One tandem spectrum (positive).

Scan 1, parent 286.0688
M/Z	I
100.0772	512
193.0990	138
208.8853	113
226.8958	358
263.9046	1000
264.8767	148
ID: Likely inorganic or metal-containing ion. This scan alone may not settle the call. Estimated probability 0.78. RT 1.5 min.

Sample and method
Sample origin: Homo sapiens
Acquired on: Q Exactive
Study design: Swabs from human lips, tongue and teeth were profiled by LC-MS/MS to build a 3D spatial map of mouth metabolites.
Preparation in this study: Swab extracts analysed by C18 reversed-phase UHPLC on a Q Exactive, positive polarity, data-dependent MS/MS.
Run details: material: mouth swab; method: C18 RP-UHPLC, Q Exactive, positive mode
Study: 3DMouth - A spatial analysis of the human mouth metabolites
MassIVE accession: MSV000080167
